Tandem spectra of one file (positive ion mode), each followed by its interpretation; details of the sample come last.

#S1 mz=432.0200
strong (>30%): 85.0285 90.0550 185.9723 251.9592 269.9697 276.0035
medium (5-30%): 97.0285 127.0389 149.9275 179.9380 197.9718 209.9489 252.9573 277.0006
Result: By mass alone: 90.0550 C3H8NO2+, 85.0285 C4H5O2+. Ranked ion formulas (unconfirmed): C10H16N3O12P2+ 0.17. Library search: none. RT = 0.3 min

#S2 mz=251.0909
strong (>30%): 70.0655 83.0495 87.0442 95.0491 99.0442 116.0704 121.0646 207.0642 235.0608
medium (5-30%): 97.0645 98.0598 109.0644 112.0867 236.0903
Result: By mass alone: 116.0704 C5H10NO2+, 87.0442 C4H7O2+, 83.0495 C5H7O+, 70.0655 C4H8N+. No confident formula. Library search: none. RT = 0.7 min

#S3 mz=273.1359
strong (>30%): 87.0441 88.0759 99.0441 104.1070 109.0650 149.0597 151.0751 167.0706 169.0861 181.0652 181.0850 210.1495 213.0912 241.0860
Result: By mass alone: 104.1070 C5H14NO+, 88.0759 C4H10NO+, 87.0441 C4H7O2+. No confident formula. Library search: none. RT = 0.7 min

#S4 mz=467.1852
strong (>30%): 467.1886 [C21H32NaO10+ precursor]
medium (5-30%): 139.0389 [C7H7O3+] 223.0943 [C10H16NaO4+] 267.1200 [C12H20NaO5+]
weak (<5%): 85.0283 [C4H5O2+] 127.0387 [C6H7O3+] 137.0596 [C8H9O2+] 155.0698 [C8H11O3+] 167.0700 [C9H11O3+] 181.0493 [C9H9O4+] 267.0842 [C11H16NaO6+] 268.1238 287.1256 [C15H20NaO4+] 449.1795 [C21H30NaO9+ loss of H2O]
Result: Tentative composition C21H32NaO10+. RT = 1.5 min

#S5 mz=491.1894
strong (>30%): 123.0440 [C7H7O2+] 139.0390 [C7H7O3+] 291.0856 [C15H15O6+]
medium (5-30%): 140.0424 147.0441 [C9H7O2+] 165.0546 [C9H9O3+] 207.0647 [C11H11O4+]
weak (<5%): 124.0477 127.0389 151.0393 181.0496 183.1004 292.0893
Result: Tentative composition C25H31O10+. RT = 1.5 min

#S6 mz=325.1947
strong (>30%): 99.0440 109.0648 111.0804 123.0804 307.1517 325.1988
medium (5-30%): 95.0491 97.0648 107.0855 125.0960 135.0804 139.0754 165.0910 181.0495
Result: By mass alone: 107.0855 C8H11+. No confident formula. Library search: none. RT = 2.2 min

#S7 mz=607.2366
strong (>30%): 181.0495 [C9H9O4+]
medium (5-30%): 127.0392 [C6H7O3+] 145.0860 [C7H13O3+] 153.0544 [C8H9O3+] 155.0702 [C8H11O3+] 163.1117 [C11H15O+] 181.1221 [C11H17O2+] 182.0529 185.0808 [C9H13O4+] 199.0600 [C9H11O5+] 209.1172 [C12H17O3+] 227.1277 [C12H19O4+] 265.1431 [C15H21O4+]
weak (<5%): 137.0597 [C8H9O2+]
Result: Likely formula C30H38O13 ([M+H]+, ion C30H39O13+). RT = 2.4 min

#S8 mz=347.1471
strong (>30%): 95.0855 [C7H11+] 97.0648 [C6H9O+] 123.0804 141.0910 [C8H13O2+] 233.0785 [C11H14NaO4+] 347.1469 [C17H24NaO6+ precursor]
medium (5-30%): 67.0545 [C5H7+] 81.0700 [C6H9+] 93.0699 [C7H9+] 107.0855 [C8H11+] 109.1012 [C8H13+] 125.0961 293.2101 329.1963
Result: Tentative composition C17H24NaO6+. Another ion of the same compound would help confirm this. RT = 3.0 min

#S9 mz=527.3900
strong (>30%): 57.0704 [C4H9+] 59.0496 [C3H7O+] 71.0859 [C5H11+] 81.0701 [C6H9+] 87.0441 [C4H7O2+] 89.0597 95.0855 [C7H11+] 99.0441 [C5H7O2+] 133.0859
medium (5-30%): 93.0698 [C7H9+] 101.0600 [C5H9O2+] 109.1013 [C8H13+] 133.1010 [C10H13+] 193.1225 [C12H17O2+]
Result: Tentative composition C30H55O7+. Another ion of the same compound would help confirm this. RT = 5.0 min

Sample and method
Organism or sample type: Homo sapiens
MS platform: Q Exactive
Run details: time: day 5; extract: ethanol-water (9:1); material: oral cavity swab; method: C18 reverse phase, positive ESI, Q Exactive
